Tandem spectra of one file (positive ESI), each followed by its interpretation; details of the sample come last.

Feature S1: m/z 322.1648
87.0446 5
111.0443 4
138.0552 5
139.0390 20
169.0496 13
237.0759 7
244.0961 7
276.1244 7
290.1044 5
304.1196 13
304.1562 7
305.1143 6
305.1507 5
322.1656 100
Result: Tentative composition C17H24NO5+. Confidence 0.75. Observed at 200 s.
Peak formulas, by exact mass: 87.0446 C4H7O2+ | 111.0443 C6H7O2+ | 138.0552 C7H8NO2+ | 139.0390 C7H7O3+ | 169.0496 C8H9O4+ | 237.0759 C12H13O5+ loss of C5H11N | 276.1244 C15H18NO4+ loss of C2H6O | 304.1562 C17H22NO4+ loss of H2O | 322.1656 precursor

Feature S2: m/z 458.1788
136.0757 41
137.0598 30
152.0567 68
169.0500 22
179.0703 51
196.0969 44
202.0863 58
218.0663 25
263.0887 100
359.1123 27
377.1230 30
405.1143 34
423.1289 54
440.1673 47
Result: Likely formula C20H23N7O6 ([M+H]+, ion C20H24N7O6+). Class: Carboxylic acids and derivatives. Confidence 0.87. Observed at 201 s.
Peak formulas, by exact mass: 136.0757 C8H10NO+ | 137.0598 C8H9O2+ | 169.0500 C8H9O4+ | 179.0703 C10H11O3+ | 196.0969 C10H14NO3+ | 202.0863 C12H12NO2+ | 218.0663 C8H12NO6+ | 263.0887 C10H11N6O3+ | 359.1123 C17H17N3O6+• | 377.1230 C18H15N7O3+•

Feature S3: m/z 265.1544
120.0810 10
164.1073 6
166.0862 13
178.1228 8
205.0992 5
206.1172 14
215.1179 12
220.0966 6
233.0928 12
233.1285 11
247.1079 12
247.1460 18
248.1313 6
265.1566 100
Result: Likely formula C14H20N2O3 ([M+H]+, ion C14H21N2O3+). Confidence 0.84. Observed at 203 s.
Peak formulas, by exact mass: 120.0810 C8H10N+ | 164.1073 C10H14NO+ | 166.0862 C9H12NO2+ loss of C5H9NO | 178.1228 C11H16NO+ loss of C3H5NO2 | 206.1172 C12H16NO2+ loss of C2H5NO | 215.1179 C13H15N2O+ loss of CH6O2 | 220.0966 C12H14NO3+ loss of C2H7N | 233.1285 C13H17N2O2+ loss of CH4O | 265.1566 precursor

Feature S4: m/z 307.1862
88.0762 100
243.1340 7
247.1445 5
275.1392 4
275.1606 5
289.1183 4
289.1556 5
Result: Tentative composition C13H27N2O6+. This ion alone may not settle the call. Confidence 0.67. Observed at 207 s.
Peak formulas, by exact mass: 88.0762 C4H10NO+ | 243.1340 C11H19N2O4+ loss of C2H8O2 | 275.1606 C12H23N2O5+ loss of CH4O

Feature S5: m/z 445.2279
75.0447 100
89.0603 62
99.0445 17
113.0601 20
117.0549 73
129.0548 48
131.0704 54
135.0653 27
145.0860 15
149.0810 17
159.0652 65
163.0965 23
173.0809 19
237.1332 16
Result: Likely formula C18H36O12 ([M+H]+, ion C18H37O12+). Confidence 0.79. Observed at 208 s.
Peak formulas, by exact mass: 75.0447 C3H7O2+ | 89.0603 C4H9O2+ | 99.0445 C5H7O2+ | 113.0601 C6H9O2+ | 117.0549 C5H9O3+ | 129.0548 C6H9O3+ | 131.0704 C6H11O3+ | 135.0653 C5H11O4+ | 145.0860 C7H13O3+ | 149.0810 C6H13O4+ | 159.0652 C7H11O4+ | 163.0965 C7H15O4+ | 173.0809 C8H13O4+ | 237.1332 C10H21O6+

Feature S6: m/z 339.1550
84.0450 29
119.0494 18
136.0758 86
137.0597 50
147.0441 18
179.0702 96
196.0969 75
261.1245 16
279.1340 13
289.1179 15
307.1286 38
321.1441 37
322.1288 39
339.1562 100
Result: [M+H]+ of C16H22N2O6; a weak lead is COC(=O)C(N)CCC(=O)NC(Cc1ccc(O)cc1)C(=O)OC or something close to it. Class: Carboxylic acids and derivatives. Confidence 0.52. Observed at 209 s.
Ranked candidates for C16H22N2O6 [M+H]+: COC(=O)C(N)CCC(=O)NC(Cc1ccc(O)cc1)C(=O)OC: 27% | other: 73%
Peak formulas, by exact mass: 84.0450 C4H6NO+ | 119.0494 C8H7O+ | 136.0758 C8H10NO+ | 137.0597 C8H9O2+ | 147.0441 C9H7O2+ | 179.0702 C10H11O3+ | 196.0969 C10H14NO3+ | 261.1245 C14H17N2O3+ loss of C2H6O3 | 279.1340 C14H19N2O4+ loss of C2H4O2 | 322.1288 C16H20NO6+ loss of NH3 | 339.1562 precursor

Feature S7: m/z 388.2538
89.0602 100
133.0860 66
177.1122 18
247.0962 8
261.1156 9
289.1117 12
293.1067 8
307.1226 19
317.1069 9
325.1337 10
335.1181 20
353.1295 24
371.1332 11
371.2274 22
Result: Tentatively Octaethylene glycol, OCCOCCOCCOCCOCCOCCOCCOCCO (C16H34O9, [M+NH4]+). Class: Organooxygen compounds. Confidence 0.60. Observed at 210 s.
Ranked candidates for C16H34O9 [M+NH4]+: Octaethylene glycol, OCCOCCOCCOCCOCCOCCOCCOCCO: 60% | other: 40%
Peak formulas, by exact mass: 89.0602 C4H9O2+ | 133.0860 C6H13O3+ | 177.1122 C8H17O4+ | 371.2274 C16H35O9+ loss of NH3

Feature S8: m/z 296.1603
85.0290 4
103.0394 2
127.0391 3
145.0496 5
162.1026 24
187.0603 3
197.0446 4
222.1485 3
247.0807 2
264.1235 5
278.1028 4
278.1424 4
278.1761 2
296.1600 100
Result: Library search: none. Formula candidates: C14H22N3O4+ (score 0.89, explains 48%). The first would be C14H21N3O4 as [M+H]+. If C14H22N3O4+: fragments: 222.1485 C13H20NO2+, 162.1026 C9H12N3+, 145.0496 C6H9O4+, 127.0391 C6H7O3+, 103.0394 C4H7O3+, 85.0290 C4H5O2+. Observed at 212 s.

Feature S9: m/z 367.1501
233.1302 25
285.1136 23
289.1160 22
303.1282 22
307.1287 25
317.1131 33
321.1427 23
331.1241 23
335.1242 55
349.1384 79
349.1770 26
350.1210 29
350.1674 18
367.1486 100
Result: Composition C17H23N2O7+; not identified further. A better scan would help confirm this. Observed at 213 s.

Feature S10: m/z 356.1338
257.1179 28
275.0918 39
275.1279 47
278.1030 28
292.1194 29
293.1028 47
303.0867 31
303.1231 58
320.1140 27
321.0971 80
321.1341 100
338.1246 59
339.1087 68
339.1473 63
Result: Composition C16H22NO8+; not identified further. Confidence 0.94. Observed at 213 s.
Peak formulas, by exact mass: 275.0918 C15H15O5+ loss of CH7NO3 | 278.1030 C14H16NO5+ loss of C2H6O3 | 292.1194 C15H18NO5+ loss of CH2O2 + H2O | 293.1028 C15H17O6+ loss of CH5NO2 | 303.0867 C16H15O6+ loss of 2 H2O + NH3 | 320.1140 C16H18NO6+ loss of 2 H2O | 321.0971 C16H17O7+ loss of H2O + NH3 | 338.1246 C16H20NO7+ loss of H2O | 339.1087 C16H19O8+ loss of NH3

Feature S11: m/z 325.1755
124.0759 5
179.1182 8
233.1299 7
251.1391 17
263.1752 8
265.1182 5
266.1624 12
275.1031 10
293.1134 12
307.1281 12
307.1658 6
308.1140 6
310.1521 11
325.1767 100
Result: Probably not a sample metabolite as such: calcium adduct ion, CaC10H29N4O5+. Confidence 0.64. Observed at 214 s.

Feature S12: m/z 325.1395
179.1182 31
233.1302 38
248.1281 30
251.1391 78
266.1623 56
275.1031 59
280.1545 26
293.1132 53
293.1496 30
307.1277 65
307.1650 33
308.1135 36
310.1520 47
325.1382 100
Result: Tentative composition C15H21N2O6+. Confidence 0.84. Observed at 214 s.
Peak formulas, by exact mass: 179.1182 C10H15N2O+ | 248.1281 C14H18NO3+ loss of CH3NO3 | 251.1391 C13H19N2O3+ loss of C2H2O3 | 275.1031 C14H15N2O4+ loss of CH6O2 | 293.1132 C14H17N2O5+ loss of CH4O | 308.1135 C15H18NO6+ loss of NH3 | 325.1382 precursor

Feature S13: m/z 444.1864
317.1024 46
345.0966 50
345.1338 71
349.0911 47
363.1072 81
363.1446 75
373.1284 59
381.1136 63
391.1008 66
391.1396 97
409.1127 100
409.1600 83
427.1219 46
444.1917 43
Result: Composition C20H30NO10+; not identified further. Confidence 0.99. Observed at 215 s.
Peak formulas, by exact mass: 317.1024 C17H17O6+ | 345.1338 C19H21O6+ loss of CH9NO4 | 363.1446 C19H23O7+ loss of CH7NO3 | 373.1284 C20H21O7+ loss of H9NO3 | 391.1396 C20H23O8+ loss of 2 H2O + NH3 | 444.1917 precursor

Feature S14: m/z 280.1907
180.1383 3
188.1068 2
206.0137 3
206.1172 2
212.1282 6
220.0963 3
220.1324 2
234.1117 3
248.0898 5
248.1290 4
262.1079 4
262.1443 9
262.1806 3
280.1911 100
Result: Tentative composition C16H26NO3+. Observed at 215 s.

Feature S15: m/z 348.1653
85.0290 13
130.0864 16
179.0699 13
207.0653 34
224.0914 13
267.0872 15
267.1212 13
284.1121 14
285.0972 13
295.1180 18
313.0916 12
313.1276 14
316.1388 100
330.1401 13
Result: Tentative composition C15H26NO8+. Observed at 217 s.

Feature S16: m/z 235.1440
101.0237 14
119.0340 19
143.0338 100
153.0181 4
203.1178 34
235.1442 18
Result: Tentative composition C13H19N2O2+. Some main peaks are unassigned, so the spectrum may be mixed. Observed at 218 s.

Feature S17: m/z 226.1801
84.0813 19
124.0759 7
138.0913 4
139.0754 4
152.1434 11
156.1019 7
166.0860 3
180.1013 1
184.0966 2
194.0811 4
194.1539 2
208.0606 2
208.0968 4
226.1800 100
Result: Likely formula C13H23NO2 ([M+H]+, ion C13H24NO2+). Confidence 0.85. Observed at 221 s.
Peak formulas, by exact mass: 84.0813 C5H10N+ | 124.0759 C7H10NO+ | 138.0913 C8H12NO+ loss of C5H12O | 139.0754 C8H11O2+ loss of C5H13N | 152.1434 C10H18N+ loss of C3H6O2 | 156.1019 C8H14NO2+ loss of C5H10 | 194.1539 C12H20NO+ loss of CH4O | 226.1800 precursor

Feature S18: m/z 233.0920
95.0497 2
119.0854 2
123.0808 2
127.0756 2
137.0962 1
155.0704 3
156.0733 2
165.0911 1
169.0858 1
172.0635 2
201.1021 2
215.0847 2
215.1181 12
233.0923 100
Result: Tentative composition C12H13N2O3+. The call may need more than this one scan. Observed at 221 s.

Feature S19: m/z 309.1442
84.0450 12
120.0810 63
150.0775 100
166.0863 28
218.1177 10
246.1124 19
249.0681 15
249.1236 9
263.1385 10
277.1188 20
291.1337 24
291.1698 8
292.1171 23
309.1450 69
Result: Likely formula C15H20N2O5 ([M+H]+, ion C15H21N2O5+). Observed at 222 s.

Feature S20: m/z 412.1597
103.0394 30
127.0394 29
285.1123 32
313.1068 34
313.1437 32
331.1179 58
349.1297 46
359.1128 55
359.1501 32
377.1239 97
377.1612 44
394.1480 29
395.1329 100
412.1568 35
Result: Composition C19H26NO9+; not identified further. Confidence 1.00. Observed at 223 s.
Peak formulas, by exact mass: 103.0394 C4H7O3+ | 127.0394 C6H7O3+ | 285.1123 C17H17O4+ | 331.1179 C18H19O6+ loss of CH7NO3 | 349.1297 C18H21O7+ loss of CH5NO2 | 359.1128 C19H19O7+ loss of 2 H2O + NH3 | 377.1239 C19H21O8+ loss of H2O + NH3 | 412.1568 precursor

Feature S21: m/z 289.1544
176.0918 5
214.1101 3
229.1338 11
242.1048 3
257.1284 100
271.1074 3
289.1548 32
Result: Tentatively COC(=O)c1ccc(C)cc1C1=NC(C)(C(C)C)C(=O)N1 (C16H20N2O3, [M+H]+). Confidence 0.62. Observed at 224 s.
Ranked candidates for C16H20N2O3 [M+H]+: COC(=O)c1ccc(C)cc1C1=NC(C)(C(C)C)C(=O)N1: 62% | Imazamethabenz methyl (meta), COC(=O)c1cc(C)ccc1C1=NC(C)(C(C)C)C(=O)N1: 16% | Rollipyrrole, C=CC1=C(C)C(=O)NC1(C=C1NC(=O)C(CC)=C1C)OC: 6% | CCC1=C(C)C(=O)NC1=Cc1[nH]c(C)c(C(=O)OC)c1C: 4% | other: 12%
Peak formulas, by exact mass: 229.1338 C14H17N2O+ loss of C2H4O2 | 257.1284 C15H17N2O2+ loss of CH4O | 289.1548 precursor

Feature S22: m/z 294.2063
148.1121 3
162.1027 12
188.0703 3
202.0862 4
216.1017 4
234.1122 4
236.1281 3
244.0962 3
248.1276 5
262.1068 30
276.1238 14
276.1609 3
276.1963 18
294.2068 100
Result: Tentative composition C17H28NO3+. Observed at 225 s.

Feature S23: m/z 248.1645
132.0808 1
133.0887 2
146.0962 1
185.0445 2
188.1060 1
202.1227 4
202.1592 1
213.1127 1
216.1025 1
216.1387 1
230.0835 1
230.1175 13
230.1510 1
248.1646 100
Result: Composition C15H22NO2+; not identified further. Observed at 226 s.

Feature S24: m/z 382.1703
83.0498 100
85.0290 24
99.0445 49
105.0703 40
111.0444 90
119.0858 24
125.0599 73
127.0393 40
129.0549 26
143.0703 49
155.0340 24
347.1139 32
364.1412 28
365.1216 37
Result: Likely formula C15H24O10 ([M+NH4]+, ion C15H28NO10+). Confidence 0.90. Observed at 226 s.
Peak formulas, by exact mass: 83.0498 C5H7O+ | 85.0290 C4H5O2+ | 99.0445 C5H7O2+ | 105.0703 C8H9+ | 111.0444 C6H7O2+ | 119.0858 C9H11+ | 125.0599 C7H9O2+ | 127.0393 C6H7O3+ | 129.0549 C6H9O3+ | 143.0703 C7H11O3+ | 155.0340 C7H7O4+

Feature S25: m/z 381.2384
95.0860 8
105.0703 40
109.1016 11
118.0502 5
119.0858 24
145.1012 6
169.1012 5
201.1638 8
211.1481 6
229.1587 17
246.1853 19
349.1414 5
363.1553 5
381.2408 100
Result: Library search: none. Formula candidates: C20H33N2O5+ (score 0.59, explains 78%). The first would be C20H32N2O5 as [M+H]+. If C20H33N2O5+: peaks explained: 246.1853 C16H24NO+, 229.1587 C16H21O+, 201.1638 C15H21+, 169.1012 C13H13+, 145.1012 C11H13+, 119.0858 C9H11+, 118.0502 C4H8NO3+, 109.1016 C8H13+, 105.0703 C8H9+, 95.0860 C7H11+. Observed at 227 s.

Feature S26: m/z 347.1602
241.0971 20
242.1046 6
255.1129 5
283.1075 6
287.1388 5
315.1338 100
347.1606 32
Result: Composition C18H23N2O5+; not identified further. Observed at 228 s.

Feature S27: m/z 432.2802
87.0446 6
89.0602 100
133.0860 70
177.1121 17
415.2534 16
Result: [M+NH4]+ of C18H38O10, probably Nonaethylene glycol, OCCOCCOCCOCCOCCOCCOCCOCCOCCO. Class: Organooxygen compounds. Confidence 0.88. Observed at 231 s.
Ranked candidates for C18H38O10 [M+NH4]+: Nonaethylene glycol, OCCOCCOCCOCCOCCOCCOCCOCCOCCO: 88% | other: 12%
Peak formulas, by exact mass: 87.0446 C4H7O2+ | 89.0602 C4H9O2+ (piece *CCOCCO) | 133.0860 C6H13O3+ (piece *CCOCCOCCO) | 177.1121 C8H17O4+ (piece *CCOCCOCCOCCO)

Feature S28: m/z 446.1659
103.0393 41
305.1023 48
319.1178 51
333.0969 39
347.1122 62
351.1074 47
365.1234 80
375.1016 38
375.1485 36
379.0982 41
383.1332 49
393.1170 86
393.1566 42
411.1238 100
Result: Tentative composition C19H28NO11+. Confidence 0.69. Observed at 233 s.
Peak formulas, by exact mass: 103.0393 C4H7O3+ | 305.1023 C16H17O6+ | 319.1178 C17H19O6+ | 333.0969 C17H17O7+ | 351.1074 C17H19O8+ loss of C2H9NO3 | 365.1234 C18H21O8+ loss of CH7NO3

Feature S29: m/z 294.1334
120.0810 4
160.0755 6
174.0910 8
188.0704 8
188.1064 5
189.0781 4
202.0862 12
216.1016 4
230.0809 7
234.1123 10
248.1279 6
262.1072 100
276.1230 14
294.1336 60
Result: Likely formula C15H19NO5 ([M+H]+, ion C15H20NO5+). Confidence 0.90. Observed at 235 s.
Peak formulas, by exact mass: 120.0810 C8H10N+ | 160.0755 C10H10NO+ | 174.0910 C11H12NO+ | 188.0704 C11H10NO2+ | 202.0862 C12H12NO2+ loss of C3H8O3 | 230.0809 C13H12NO3+ loss of C2H8O2 | 234.1123 C13H16NO3+ loss of C2H4O2 | 248.1279 C14H18NO3+ loss of CH2O2 | 262.1072 C14H16NO4+ loss of CH4O | 276.1230 C15H18NO4+ loss of H2O | 294.1336 precursor

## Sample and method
Source given for the study: environmental samples
MS platform: Q Exactive
Setting: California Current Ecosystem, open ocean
Material: seawater dissolved organic matter
Extract: solid-phase extraction, PPL cartridge
Dataset: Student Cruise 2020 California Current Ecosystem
Tags: DOM, Ocean, CCE
